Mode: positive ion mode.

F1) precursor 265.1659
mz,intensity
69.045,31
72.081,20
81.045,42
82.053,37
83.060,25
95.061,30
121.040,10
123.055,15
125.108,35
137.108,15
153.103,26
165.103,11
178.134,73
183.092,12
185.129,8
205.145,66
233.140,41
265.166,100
Losses from the precursor: CH4O to 233.140, C2H4O2 to 205.145. Tentative formulas, best first: C13H21N4O2+ (score 0.68, explains 97%). Top candidate: [M+H]+ of C13H20N4O2. Assuming C13H21N4O2+: main product ions: 233.140 C12H17N4O+, 205.145 C11H17N4+, 185.129 C9H17N2O2+, 183.092 C12H11N2+, 178.134 C10H16N3+, 165.103 C9H13N2O+, 153.103 C8H13N2O+, 137.108 C8H13N2+, 125.108 C7H13N2+, 123.055 C6H7N2O+, 121.040 C6H5N2O+, 95.061 C5H7N2+, 83.060 C4H7N2+, 81.045 C4H5N2+, 72.081 C4H10N+, 69.045 C3H5N2+. RT = 196 s

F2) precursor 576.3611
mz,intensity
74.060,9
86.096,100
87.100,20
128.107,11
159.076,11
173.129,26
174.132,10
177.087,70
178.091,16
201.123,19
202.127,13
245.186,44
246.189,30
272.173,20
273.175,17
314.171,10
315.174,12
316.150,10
Small ions: 173.129 C8H17N2O2+, 159.076 C6H11N2O3+, 128.107 C7H14NO+, 86.096 C5H12N+, 74.060 C3H8NO+. RT = 209 s

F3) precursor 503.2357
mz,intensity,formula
72.081,100,C4H10N+
84.044,39,C4H6NO+
86.096,10,C5H12N+
88.039,4,C3H6NO2+
102.055,83,C4H8NO2+
114.091,72,C6H12NO+
116.034,5,C4H6NO3+
134.045,28,C4H8NO4+
142.086,63,C7H12NO2+
183.113,31,C9H15N2O2+
201.123,24,C9H17N2O3+
211.108,6,C10H15N2O3+
229.119,5,C10H17N2O4+
233.113,33,C9H17N2O5+
271.129,37,C12H19N2O5+
370.197,6,C17H28N3O6+
Best ion formula, uncertain: C21H35N4O10+. (p = 0.58). RT = 207 s.
Structure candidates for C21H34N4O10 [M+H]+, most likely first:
CCC(C)C(NC=O)C(=O)NC(CCC(=O)O)C(=O)NC(C(=O)NC(CC(=O)O)C(=O)O)C(C)C (in silico) 11%
not listed 89%

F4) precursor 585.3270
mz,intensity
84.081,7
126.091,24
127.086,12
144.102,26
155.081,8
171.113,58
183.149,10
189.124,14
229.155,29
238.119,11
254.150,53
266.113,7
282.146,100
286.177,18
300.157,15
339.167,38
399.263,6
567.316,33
Losses from the precursor: H2O to 567.316. Small ions: 171.113 C8H15N2O2+, 155.081 C7H11N2O2+, 144.102 C7H14NO2+, 127.086 C6H11N2O+, 126.091 C7H12NO+, 84.081 C5H10N+. RT = 201 s

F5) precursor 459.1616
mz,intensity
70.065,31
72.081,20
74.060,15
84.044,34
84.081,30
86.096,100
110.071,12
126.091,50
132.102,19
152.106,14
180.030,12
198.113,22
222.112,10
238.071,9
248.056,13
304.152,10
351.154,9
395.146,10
Tentative formulas, best first: C19H27N2O11+ (score 0.86, explains 93%). Top candidate: [M+H]+ of C19H26N2O11. Assuming C19H27N2O11+: assigned ions: 395.146 C18H23N2O8+, 351.154 C17H23N2O6+, 248.056 C12H10NO5+, 238.071 C11H12NO5+, 222.112 C12H16NO3+, 198.113 C10H16NO3+, 180.030 C8H6NO4+, 152.106 C9H14NO+, 132.102 C6H14NO2+, 126.091 C7H12NO+, 86.096 C5H12N+, 84.081 C5H10N+, 84.044 C4H6NO+, 74.060 C3H8NO+, 72.081 C4H10N+, 70.065 C4H8N+. RT = 200 s

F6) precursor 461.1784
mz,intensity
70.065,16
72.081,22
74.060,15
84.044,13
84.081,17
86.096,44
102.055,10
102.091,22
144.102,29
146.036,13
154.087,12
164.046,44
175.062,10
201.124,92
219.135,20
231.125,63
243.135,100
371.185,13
Small ions: 154.087 C8H12NO2+, 144.102 C7H14NO2+, 102.091 C5H12NO+, 102.055 C4H8NO2+, 86.096 C5H12N+, 84.081 C5H10N+, 84.044 C4H6NO+, 74.060 C3H8NO+, 72.081 C4H10N+, 70.065 C4H8N+. RT = 209 s

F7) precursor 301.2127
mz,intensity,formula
70.065,7,C4H8N+
88.076,11,C4H10NO+
98.060,9,C5H8NO+
124.076,100,C7H10NO+
144.066,9,C6H10NO3+
156.138,87,C9H18NO+
158.064,10,
Ion C15H29N2O4+, likely [M+H]+ of C15H28N2O4; structure open. Likely class: Carboxylic acids and derivatives. (p = 0.72). RT = 201 s

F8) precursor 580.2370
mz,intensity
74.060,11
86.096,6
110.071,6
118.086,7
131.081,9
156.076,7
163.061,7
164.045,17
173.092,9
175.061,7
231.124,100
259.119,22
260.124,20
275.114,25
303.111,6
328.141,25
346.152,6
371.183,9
Small ions: 173.092 C7H13N2O3+, 131.081 C5H11N2O2+, 118.086 C5H12NO2+, 110.071 C5H8N3+, 86.096 C5H12N+, 74.060 C3H8NO+. RT = 212 s

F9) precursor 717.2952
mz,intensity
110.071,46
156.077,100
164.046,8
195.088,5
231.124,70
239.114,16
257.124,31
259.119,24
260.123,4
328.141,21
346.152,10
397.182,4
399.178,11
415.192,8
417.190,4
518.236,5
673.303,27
Losses from the precursor: CO2 to 673.303. Small ions: 156.077 C6H10N3O2+, 110.071 C5H8N3+. RT = 196 s

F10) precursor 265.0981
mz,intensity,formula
57.070,16,C4H9+
69.044,39,C3H5N2+
72.080,47,C4H10N+
81.044,54,C4H5N2+
82.052,47,
83.060,38,C4H7N2+
95.060,35,C5H7N2+
123.055,22,C6H7N2O+
125.107,36,C7H13N2+
137.107,15,C8H13N2+
153.102,35,C8H13N2O+
155.118,17,C8H15N2O+
165.103,17,C9H13N2O+ (C2H5NaOS lost)
178.134,100,
183.092,48,C7H16N2NaS+ (C4H2O2 lost)
205.145,73,
233.140,60,
265.099,28,C11H18N2NaO2S+ (precursor)
Ion C11H18N2NaO2S+, likely [M+Na]+ of C11H18N2O2S; structure open. Another ion of the same compound would help confirm this. (p = 0.76). RT = 195 s

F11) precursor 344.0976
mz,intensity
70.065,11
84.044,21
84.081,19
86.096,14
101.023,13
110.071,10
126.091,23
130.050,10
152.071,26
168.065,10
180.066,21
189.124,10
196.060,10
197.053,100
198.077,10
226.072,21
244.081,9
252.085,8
Small ions: 152.071 C8H10NO2+, 130.050 C5H8NO3+, 126.091 C7H12NO+, 110.071 C5H8N3+, 101.023 C4H5O3+, 86.096 C5H12N+, 84.081 C5H10N+, 84.044 C4H6NO+, 70.065 C4H8N+. RT = 213 s

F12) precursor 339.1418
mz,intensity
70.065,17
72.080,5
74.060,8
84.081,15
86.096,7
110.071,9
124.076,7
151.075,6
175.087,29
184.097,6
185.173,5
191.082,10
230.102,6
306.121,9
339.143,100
Small ions: 124.076 C7H10NO+, 110.071 C5H8N3+, 86.096 C5H12N+, 84.081 C5H10N+, 74.060 C3H8NO+, 72.080 C4H10N+, 70.065 C4H8N+. Tentative formulas, best first: C13H19N6O5+ (score 0.24, explains 95%). RT = 199 s

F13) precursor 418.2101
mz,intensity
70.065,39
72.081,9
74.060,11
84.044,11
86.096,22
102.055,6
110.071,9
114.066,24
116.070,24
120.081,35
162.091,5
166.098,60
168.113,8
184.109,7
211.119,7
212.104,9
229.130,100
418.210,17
Small ions: 168.113 C8H14N3O+, 166.098 C8H12N3O+, 120.081 C8H10N+, 116.070 C5H10NO2+, 114.066 C4H8N3O+, 110.071 C5H8N3+, 102.055 C4H8NO2+, 86.096 C5H12N+, 84.044 C4H6NO+, 74.060 C3H8NO+, 72.081 C4H10N+, 70.065 C4H8N+. RT = 201 s

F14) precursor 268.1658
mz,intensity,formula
68.049,30,C4H6N+
70.065,5,C4H8N+
84.044,6,C4H6NO+
85.028,5,C4H5O2+
85.076,6,C4H9N2+
86.096,100,C5H12N+
128.108,6,C7H14NO+
136.062,37,
138.091,8,C8H12NO+
141.066,4,C6H9N2O2+
152.071,4,C8H10NO2+
176.070,4,C10H10NO2+ (C3H12N2O lost)
180.066,12,C9H10NO3+ (C4H12N2 lost)
183.113,5,C9H15N2O2+ (C4H7NO lost)
204.068,5,
222.076,5,
Best ion formula, uncertain: C13H22N3O3+. (p = 0.64). RT = 209 s

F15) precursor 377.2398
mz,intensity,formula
86.096,54,C5H12N+
90.055,5,C3H8NO2+
128.107,30,C7H14NO+
131.081,7,C5H11N2O2+
156.102,10,C8H14NO2+
159.076,13,C6H11N2O3+
177.087,100,C6H13N2O4+
193.072,4,C8H9N4O2+
243.134,6,C11H19N2O4+
314.172,7,
Best ion formula, uncertain: C16H33N4O6+. Another ion of the same compound would help confirm this. (p = 0.69). RT = 210 s

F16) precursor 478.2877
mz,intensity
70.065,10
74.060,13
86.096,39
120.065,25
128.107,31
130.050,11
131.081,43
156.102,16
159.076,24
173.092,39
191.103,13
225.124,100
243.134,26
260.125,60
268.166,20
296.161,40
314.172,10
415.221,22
Small ions: 173.092 C7H13N2O3+, 159.076 C6H11N2O3+, 156.102 C8H14NO2+, 131.081 C5H11N2O2+, 130.050 C5H8NO3+, 128.107 C7H14NO+, 120.065 C4H10NO3+, 86.096 C5H12N+, 74.060 C3H8NO+, 70.065 C4H8N+. Tentative formulas, best first: C20H40N5O8+ (score 0.14, explains 100%). RT = 204 s

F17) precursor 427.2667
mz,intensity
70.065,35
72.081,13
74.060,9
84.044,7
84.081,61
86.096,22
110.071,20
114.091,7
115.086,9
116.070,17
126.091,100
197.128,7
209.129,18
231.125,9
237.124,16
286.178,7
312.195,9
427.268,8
Small ions: 126.091 C7H12NO+, 116.070 C5H10NO2+, 115.086 C5H11N2O+, 114.091 C6H12NO+, 110.071 C5H8N3+, 86.096 C5H12N+, 84.081 C5H10N+, 84.044 C4H6NO+, 74.060 C3H8NO+, 72.081 C4H10N+, 70.065 C4H8N+. Tentative formulas, best first: C19H35N6O5+ (score 0.26, explains 100%). RT = 206 s

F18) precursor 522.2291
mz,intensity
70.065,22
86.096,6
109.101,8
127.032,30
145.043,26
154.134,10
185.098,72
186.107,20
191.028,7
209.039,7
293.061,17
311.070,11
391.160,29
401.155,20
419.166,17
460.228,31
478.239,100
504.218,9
Losses from the precursor: CO2 to 478.239. Small ions: 154.134 C8H16N3+, 109.101 C8H13+, 86.096 C5H12N+, 70.065 C4H8N+. RT = 201 s

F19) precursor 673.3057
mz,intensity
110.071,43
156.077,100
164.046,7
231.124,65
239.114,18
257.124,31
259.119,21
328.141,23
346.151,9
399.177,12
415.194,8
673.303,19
Small ions: 156.077 C6H10N3O2+, 110.071 C5H8N3+. Tentative formulas, best first: C28H45N6O13+ (score 0.09, explains 100%). RT = 195 s

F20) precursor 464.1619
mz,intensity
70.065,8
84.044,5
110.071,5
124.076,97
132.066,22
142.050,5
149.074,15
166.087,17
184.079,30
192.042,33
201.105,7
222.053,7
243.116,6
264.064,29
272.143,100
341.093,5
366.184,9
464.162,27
Small ions: 166.087 C9H12NO2+, 132.066 C5H10NO3+, 124.076 C7H10NO+, 110.071 C5H8N3+, 70.065 C4H8N+. RT = 196 s

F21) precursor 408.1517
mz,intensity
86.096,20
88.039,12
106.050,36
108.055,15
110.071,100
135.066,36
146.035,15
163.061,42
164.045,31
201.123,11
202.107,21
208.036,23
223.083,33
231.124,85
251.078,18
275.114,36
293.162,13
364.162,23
Losses from the precursor: CO2 to 364.162. Small ions: 135.066 C6H7N4+, 110.071 C5H8N3+, 108.055 C5H6N3+, 106.050 C3H8NO3+, 88.039 C3H6NO2+, 86.096 C5H12N+. Tentative formulas, best first: C17H22N5O7+ (score 0.41, explains 96%). RT = 195 s

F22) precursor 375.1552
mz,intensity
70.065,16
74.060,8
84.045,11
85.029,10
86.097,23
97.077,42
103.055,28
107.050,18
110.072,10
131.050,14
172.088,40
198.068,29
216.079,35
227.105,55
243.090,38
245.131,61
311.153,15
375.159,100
Small ions: 110.072 C5H8N3+, 107.050 C7H7O+, 103.055 C8H7+, 86.097 C5H12N+, 85.029 C4H5O2+, 84.045 C4H6NO+, 74.060 C3H8NO+, 70.065 C4H8N+. RT = 205 s

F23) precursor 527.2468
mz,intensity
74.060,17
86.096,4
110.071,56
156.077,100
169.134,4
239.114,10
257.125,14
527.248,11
Small ions: 156.077 C6H10N3O2+, 110.071 C5H8N3+, 74.060 C3H8NO+. RT = 212 s

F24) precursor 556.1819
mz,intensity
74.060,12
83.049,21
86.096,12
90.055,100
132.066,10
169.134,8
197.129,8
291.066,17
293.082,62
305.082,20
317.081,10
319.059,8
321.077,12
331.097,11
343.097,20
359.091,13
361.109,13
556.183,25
Small ions: 169.134 C9H17N2O+, 132.066 C5H10NO3+, 90.055 C3H8NO2+, 86.096 C5H12N+, 83.049 C5H7O+, 74.060 C3H8NO+. RT = 213 s

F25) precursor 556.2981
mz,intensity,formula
72.081,5,C4H10N+
74.060,27,C3H8NO+
86.096,6,C5H12N+
116.070,23,C5H10NO2+
126.091,4,C7H12NO+
171.113,44,C8H15N2O2+
199.107,59,C9H15N2O3+
209.092,6,C10H13N2O3+
215.139,59,C10H19N2O3+
217.118,9,C9H17N2O4+
227.103,16,C10H15N2O4+
296.161,12,C14H22N3O4+
312.192,100,C15H26N3O4+
314.171,34,C14H24N3O5+
413.242,4,
Best ion formula, uncertain: C25H42N5O9+. (p = 0.73). RT = 208 s.
Structure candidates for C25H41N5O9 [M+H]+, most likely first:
CC(C)CC(NC(=O)C(N)CCC(=O)O)C(=O)N1CCCC1C(=O)NC(C(=O)N1CCCC1C(=O)O)C(C)O (in silico) 14%
not listed 86%

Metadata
Organism or sample type: Amycolatopsis japonicum
Acquired on: Orbitrap ID-X
Study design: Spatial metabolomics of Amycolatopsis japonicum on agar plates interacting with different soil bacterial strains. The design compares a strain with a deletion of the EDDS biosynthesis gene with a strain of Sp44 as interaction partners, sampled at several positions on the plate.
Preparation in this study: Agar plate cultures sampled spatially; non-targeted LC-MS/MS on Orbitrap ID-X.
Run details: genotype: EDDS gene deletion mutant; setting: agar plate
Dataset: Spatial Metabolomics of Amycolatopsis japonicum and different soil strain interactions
